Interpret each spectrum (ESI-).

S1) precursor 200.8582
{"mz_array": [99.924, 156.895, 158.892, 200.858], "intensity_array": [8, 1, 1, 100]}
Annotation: Reads as inorganic or metal-containing ion. (p = 0.80). Eluted at 1521 s. CE 21.5.

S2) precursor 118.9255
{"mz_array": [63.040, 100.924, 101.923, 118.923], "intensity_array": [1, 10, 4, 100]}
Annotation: Reads as inorganic or metal-containing ion. A better scan would help confirm this. (p = 0.78) The spectrum may be mixed. Eluted at 1520 s. CE 21.5.

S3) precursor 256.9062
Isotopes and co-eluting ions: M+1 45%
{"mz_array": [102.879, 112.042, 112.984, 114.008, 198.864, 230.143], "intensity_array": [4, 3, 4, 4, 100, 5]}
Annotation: Reads as inorganic or metal-containing ion. (p = 0.65). Eluted at 1518 s. CE 21.5.

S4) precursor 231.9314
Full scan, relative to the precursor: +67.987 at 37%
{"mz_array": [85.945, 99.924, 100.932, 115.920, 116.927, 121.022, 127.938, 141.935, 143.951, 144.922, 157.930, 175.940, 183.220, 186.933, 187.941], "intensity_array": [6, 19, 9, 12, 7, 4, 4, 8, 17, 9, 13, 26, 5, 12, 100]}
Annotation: Reads as inorganic or metal-containing ion. (p = 0.80). Eluted at 1518 s. CE 21.5.

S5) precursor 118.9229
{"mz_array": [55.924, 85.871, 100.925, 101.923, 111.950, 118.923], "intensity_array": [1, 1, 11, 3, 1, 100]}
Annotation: Reads as inorganic or metal-containing ion. (p = 0.65) The spectrum may be mixed. Eluted at 1521 s. CE 21.5.

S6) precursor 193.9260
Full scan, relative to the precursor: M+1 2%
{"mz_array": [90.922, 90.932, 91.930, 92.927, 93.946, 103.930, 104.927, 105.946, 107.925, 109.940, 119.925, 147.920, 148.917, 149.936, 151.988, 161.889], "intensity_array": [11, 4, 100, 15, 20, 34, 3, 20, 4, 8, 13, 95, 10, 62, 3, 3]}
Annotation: Reads as inorganic or metal-containing ion. (p = 0.80). Eluted at 1521 s. CE 21.5.

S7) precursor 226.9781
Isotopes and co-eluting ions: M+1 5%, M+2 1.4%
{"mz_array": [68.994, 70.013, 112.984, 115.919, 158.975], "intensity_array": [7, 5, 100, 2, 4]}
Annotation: Reads as inorganic or metal-containing ion. A better scan would help confirm this. (p = 0.78). Eluted at 1518 s. CE 21.5.

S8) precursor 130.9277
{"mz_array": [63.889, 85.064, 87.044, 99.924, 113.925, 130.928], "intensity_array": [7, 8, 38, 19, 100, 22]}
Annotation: Reads as inorganic or metal-containing ion. (p = 0.80). Eluted at 1520 s. CE 21.5.

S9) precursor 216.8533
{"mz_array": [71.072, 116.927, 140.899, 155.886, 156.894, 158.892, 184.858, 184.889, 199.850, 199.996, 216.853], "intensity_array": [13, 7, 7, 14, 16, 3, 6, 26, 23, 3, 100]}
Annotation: Reads as inorganic or metal-containing ion. (p = 0.80). Eluted at 1521 s. CE 21.5.

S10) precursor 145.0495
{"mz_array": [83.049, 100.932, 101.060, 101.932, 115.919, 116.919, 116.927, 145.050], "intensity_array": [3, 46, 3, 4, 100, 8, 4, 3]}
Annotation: Reads as inorganic or metal-containing ion. (p = 0.80) The spectrum may be mixed. Eluted at 1519 s. CE 21.5.

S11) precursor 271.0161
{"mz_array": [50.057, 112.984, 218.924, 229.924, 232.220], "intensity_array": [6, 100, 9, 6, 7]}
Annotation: Reads as inorganic or metal-containing ion. (p = 0.65). Eluted at 1520 s. CE 21.5.

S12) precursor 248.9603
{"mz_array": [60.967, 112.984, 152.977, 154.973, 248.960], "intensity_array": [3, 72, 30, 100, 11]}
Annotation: Reads as inorganic or metal-containing ion. (p = 0.80). Eluted at 1518 s. CE 21.5.

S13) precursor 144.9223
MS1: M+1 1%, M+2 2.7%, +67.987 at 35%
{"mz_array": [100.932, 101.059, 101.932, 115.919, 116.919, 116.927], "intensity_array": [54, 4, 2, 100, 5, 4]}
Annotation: Reads as inorganic or metal-containing ion. (p = 0.80). Eluted at 1518 s. CE 21.5.

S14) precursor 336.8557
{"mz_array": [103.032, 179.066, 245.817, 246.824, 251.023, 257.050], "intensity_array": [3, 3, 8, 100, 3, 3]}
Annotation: Reads as inorganic or metal-containing ion. (p = 0.65). Eluted at 1519 s. CE 21.5.

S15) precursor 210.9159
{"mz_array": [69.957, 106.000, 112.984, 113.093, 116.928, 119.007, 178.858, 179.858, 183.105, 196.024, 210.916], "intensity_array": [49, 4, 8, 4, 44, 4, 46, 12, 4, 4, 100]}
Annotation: Reads as inorganic or metal-containing ion. (p = 0.80). Eluted at 1518 s. CE 21.5.

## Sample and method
Source: Solanum lycopersicum
MS platform: Thermo Q Exactive Plus Orbitrap
Study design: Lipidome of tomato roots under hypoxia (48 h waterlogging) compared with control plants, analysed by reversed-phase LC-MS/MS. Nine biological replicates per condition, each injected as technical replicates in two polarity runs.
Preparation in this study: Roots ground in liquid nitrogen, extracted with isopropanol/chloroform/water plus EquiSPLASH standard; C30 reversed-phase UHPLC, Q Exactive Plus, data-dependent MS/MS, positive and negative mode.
Treatment: hypoxia (48 h waterlogging)
Material: roots
Method: C30 reversed phase, negative mode
Extract: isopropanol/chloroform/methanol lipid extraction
Strain: Moneymaker
Data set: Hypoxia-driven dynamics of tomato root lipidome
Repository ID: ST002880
